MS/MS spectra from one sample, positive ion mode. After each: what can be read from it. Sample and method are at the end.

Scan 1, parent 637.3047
133.1039=3
147.1163=26 (C11H15+)
151.0170=3
161.1312=2
175.0152=3
189.1606=5
227.0466=3
239.0450=13
240.0512=3
260.9970=3
263.0055=2
283.1102=5
295.1088=4
296.1125=3
337.0234=100
338.0254=9
355.0351=4
393.0854=89 (C15H23O8P2+)
394.0889=15
395.0921=2
413.0583=2
414.0619=2
469.1150=16 (C21H27O8P2+)
525.1794=58 (C25H35O8P2+)
526.1832=19
581.2438=93 (C29H43O8P2+ (C4H8 lost))
582.2459=30
583.2413=3
637.3051=15 (C33H51O8P2+ (precursor))
Call: Best ion formula, uncertain: C33H51O8P2+. Estimated probability 0.58. Retention time: 7.6 min.
Structure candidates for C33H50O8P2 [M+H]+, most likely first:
CC(C)(C)c1ccc(OP2(=O)OCC3(CO2)COP(=O)(Oc2ccc(C(C)(C)C)cc2C(C)(C)C)OC3)c(C(C)(C)C)c1 (47%)
none of these (53%)

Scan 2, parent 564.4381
104.1062=95 (C5H14NO+)
105.1097=11
125.0003=25 (C2H6O4P+)
166.0628=2
184.0732=100 (C5H15NO4P+)
184.8875=2
185.0744=4
564.4388=29 (C30H63NO6P+ (precursor))
Call: Tentatively the lipid LPC O-22:1 (C30H62NO6P, [M+H]+). Estimated probability 0.93. Retention time: 7.4 min.

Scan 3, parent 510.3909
104.1065=65 (C5H14NO+)
105.1110=6
124.9993=32 (C2H6O4P+)
184.0726=100 (C5H15NO4P+)
185.0739=4
186.0763=2
240.1052=3
510.3915=21 (C26H57NO6P+ (precursor))
Call: Likely the lipid LPC O-18:0 (C26H56NO6P, [M+H]+). Estimated probability 0.76. Retention time: 6.7 min.

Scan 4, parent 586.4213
104.1072=27 (C5H14NO+)
106.9675=5
146.9788=14
148.9849=8
164.9232=8
184.1083=8
187.0268=6
187.0672=6
212.1083=8
232.9787=8
239.0839=5
259.1308=7
262.9087=7
271.1257=6
291.0518=6
317.9792=6
319.2660=6
377.2353=7
484.3275=6
489.3538=8
514.1866=6
527.3438=100 (C27H53NaO6P+ (C3H9N lost))
528.3493=33
558.0148=8
586.4274=19
Call: Tentatively the lipid LPC O-22:1 (C30H62NO6P, [M+Na]+). Estimated probability 0.52. Retention time: 7.4 min.

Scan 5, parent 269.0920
136.0631=4
144.0803=5 (C10H10N+)
145.0945=4
149.0603=4
158.0801=4
165.1275=4
167.0581=27
168.0619=4
168.1089=4
169.0754=3
180.0617=4
180.1112=4
185.0714=50 (C11H9N2O+ (C4H4O2 lost))
186.0753=17
191.1756=3
192.1146=4
195.0522=4
195.1000=6
197.0818=7
199.9797=4
205.0733=3
207.0326=6
212.1277=4
213.0685=6
215.0173=4
221.0899=4
223.0573=4
223.0871=100 (C14H11N2O+ (CH2O2 lost))
224.0890=7
225.0513=5
226.0484=4
227.0502=5
243.0491=23
247.1176=4
251.0770=20
263.1035=4
Call: Ion C15H13N2O3+, likely [M+H]+ of C15H12N2O3; structure open. Estimated probability 0.83. Retention time: 4.3 min.

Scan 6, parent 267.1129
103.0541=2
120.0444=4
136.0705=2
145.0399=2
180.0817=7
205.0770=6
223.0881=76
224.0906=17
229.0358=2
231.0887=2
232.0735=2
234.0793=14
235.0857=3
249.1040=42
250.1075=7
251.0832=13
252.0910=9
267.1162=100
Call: Tentative formulas, best first: C15H20ClO2+ (63% of fragment height). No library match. Retention time: 3.7 min.

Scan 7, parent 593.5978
139.0873=5 (C7H11N2O+)
141.0717=6
176.0628=5
196.0983=5
197.0778=9
205.0878=6
211.0914=5
217.0454=6
256.0977=7
261.0750=6
282.2769=6 (C18H36NO+)
296.1125=6
309.3277=13 (C20H41N2+)
310.3074=100 (C20H40NO+)
311.3125=15
314.9191=5
327.3335=12 (C20H43N2O+)
328.3267=5
328.9980=5
329.3506=8 (C20H45N2O+)
339.3439=5
347.1708=5
353.1707=7
354.9792=5
358.9773=5
361.0291=5
373.2239=5
425.2066=7
491.4327=5
499.8295=5
591.3553=7
Call: Best ion formula, uncertain: C38H77N2O2+. Class: Fatty Acyls. Estimated probability 0.65. Retention time: 9.3 min.
Structure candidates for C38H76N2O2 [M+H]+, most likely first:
CCCCCCCCCCCCCCCCCC(=O)NCCNC(=O)CCCCCCCCCCCCCCCCC (43%)
CC(C)CCCCCCCCCCCCCCC(=O)NCCNC(=O)CCCCCCCCCCCCCCC(C)C (5%)
none of these (52%)

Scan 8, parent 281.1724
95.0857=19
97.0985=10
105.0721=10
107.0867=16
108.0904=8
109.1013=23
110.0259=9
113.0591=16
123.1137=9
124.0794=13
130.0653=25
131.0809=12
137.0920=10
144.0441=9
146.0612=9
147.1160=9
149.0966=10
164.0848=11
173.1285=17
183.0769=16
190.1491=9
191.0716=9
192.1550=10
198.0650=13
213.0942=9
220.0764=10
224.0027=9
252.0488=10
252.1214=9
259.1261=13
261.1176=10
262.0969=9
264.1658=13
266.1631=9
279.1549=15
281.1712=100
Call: Best ion formula, uncertain: C14H26NaO4+. This spectrum alone may not be enough to confirm it. Retention time: 4.1 min.

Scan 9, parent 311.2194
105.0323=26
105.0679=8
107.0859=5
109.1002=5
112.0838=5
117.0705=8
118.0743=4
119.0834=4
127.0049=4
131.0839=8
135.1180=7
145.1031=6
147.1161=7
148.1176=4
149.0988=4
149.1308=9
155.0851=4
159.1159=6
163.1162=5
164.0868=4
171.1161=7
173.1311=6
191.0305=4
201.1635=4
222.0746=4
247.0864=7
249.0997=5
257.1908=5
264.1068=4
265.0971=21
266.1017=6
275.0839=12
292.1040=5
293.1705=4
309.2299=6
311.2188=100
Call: Fragments with one fitting formula: 147.1161 C11H15+, 107.0859 C8H11+. Formula: undetermined. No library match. Retention time: 3.8 min.

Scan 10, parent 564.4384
104.1058=71 (C5H14NO+)
105.1097=7
124.9997=20 (C2H6O4P+)
143.0103=4 (C2H8O5P+)
181.0260=2
184.0738=100
185.0775=11
564.4384=34 (C30H63NO6P+ (precursor))
Call: Tentatively the lipid LPC O-22:1 (C30H62NO6P, [M+H]+). Estimated probability 0.92. Retention time: 7.5 min.

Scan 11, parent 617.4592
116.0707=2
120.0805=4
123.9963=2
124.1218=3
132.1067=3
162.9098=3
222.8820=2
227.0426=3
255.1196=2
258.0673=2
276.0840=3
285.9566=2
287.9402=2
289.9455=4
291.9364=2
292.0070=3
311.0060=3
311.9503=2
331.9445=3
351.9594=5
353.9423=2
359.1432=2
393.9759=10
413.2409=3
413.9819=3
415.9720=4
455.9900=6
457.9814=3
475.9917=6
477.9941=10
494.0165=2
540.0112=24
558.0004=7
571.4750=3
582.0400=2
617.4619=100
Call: Fragments with one fitting formula: 120.0805 C8H10N+, 116.0707 C5H10NO2+. Commonly read as 120.0805 (phenylalanine immonium), though other structures fit. Formula: undetermined. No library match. Retention time: 8.0 min.

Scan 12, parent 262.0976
107.0853=1
109.0976=1
116.0905=1
120.0441=6 (C7H6NO+)
120.0781=2
122.0090=1
123.0766=1
131.0517=1
140.0485=1
143.0600=7 (C9H7N2+)
144.0381=4
145.0396=24 (C8H5N2O+)
146.0414=3
149.0981=1
173.0697=1 (C10H9N2O+ (C6H3N lost))
177.0218=1
177.1399=1
178.0763=1
181.0601=1
193.0563=1
200.0666=1
203.0535=1
205.0836=1
217.0719=1
219.0913=7 (C15H11N2+ (HNCO lost))
219.1737=1
220.0890=1
221.0733=1
223.0608=1
234.9960=1
235.0830=2
235.1139=1
244.0913=4
245.0908=2
250.1005=1
262.0974=100 (C16H12N3O+ (precursor))
Call: Ion C16H12N3O+, likely [M+H]+ of C16H11N3O; structure open. Estimated probability 0.83. Retention time: 4.3 min.
Structure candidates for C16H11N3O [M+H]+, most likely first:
2-(1H-indol-3-yl)quinazolin-4-(3H)-one, O=c1[nH]c(-c2c[nH]c3ccccc23)nc2ccccc12 (21%)
2-(1H-indol-2-yl)-3H-quinazolin-4-one, O=c1[nH]c(-c2cc3ccccc3[nH]2)nc2ccccc12 (14%)
none of these (65%)

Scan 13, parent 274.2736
106.0825=4
107.0820=3
120.0896=2
122.9761=2
135.0827=2
136.0089=2
145.0509=2
145.0949=2
148.0766=2
150.0831=2
160.9663=2
173.0529=2
174.0549=2
174.9904=2
177.1560=2
186.0956=2
190.0108=2
214.1011=2
227.0045=2
227.0420=2
230.2449=3
234.0840=2
250.0572=2
255.1004=2
256.2647=36 (C16H34NO+ (H2O lost))
257.2668=2
261.1035=2
268.0188=2
272.1353=2
272.1497=3
272.2586=2
274.2729=100 (C16H36NO2+ (precursor))
Call: Ion C16H36NO2+, likely [M+H]+ of C16H35NO2; structure open. Estimated probability 0.82. Retention time: 4.9 min.

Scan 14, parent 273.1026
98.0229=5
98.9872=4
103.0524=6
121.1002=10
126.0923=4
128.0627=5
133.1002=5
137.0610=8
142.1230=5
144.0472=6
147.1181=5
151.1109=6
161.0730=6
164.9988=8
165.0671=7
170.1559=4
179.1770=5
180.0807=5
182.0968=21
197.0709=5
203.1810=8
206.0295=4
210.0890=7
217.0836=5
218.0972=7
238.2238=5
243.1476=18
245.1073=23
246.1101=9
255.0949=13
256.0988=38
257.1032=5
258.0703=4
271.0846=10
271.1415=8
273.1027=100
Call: Best ion formula, uncertain: C18H13N2O+. Retention time: 3.7 min.

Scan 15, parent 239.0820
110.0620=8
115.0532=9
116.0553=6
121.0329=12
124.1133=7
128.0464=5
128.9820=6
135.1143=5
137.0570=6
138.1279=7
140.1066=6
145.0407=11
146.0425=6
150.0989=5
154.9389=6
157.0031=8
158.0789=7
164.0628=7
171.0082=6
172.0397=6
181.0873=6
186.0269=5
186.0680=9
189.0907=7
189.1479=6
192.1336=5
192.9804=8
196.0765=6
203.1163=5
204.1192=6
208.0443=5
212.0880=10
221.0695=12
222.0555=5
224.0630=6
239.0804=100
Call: Best ion formula, uncertain: C14H11N2O2+. Retention time: 3.6 min.

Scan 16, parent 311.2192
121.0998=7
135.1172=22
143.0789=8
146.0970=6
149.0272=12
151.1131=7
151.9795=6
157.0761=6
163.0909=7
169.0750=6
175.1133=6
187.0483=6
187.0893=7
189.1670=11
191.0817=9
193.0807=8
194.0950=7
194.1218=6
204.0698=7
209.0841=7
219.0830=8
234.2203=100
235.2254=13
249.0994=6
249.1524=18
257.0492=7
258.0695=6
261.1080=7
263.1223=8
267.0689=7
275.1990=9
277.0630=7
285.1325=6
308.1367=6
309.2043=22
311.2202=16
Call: Best ion formula, uncertain: C18H31O4+. This spectrum alone may not be enough to confirm it. Retention time: 4.5 min.

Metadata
Species: Actinomycetes
Study: T ISH SEVEN STRAIN MODELLING
MassIVE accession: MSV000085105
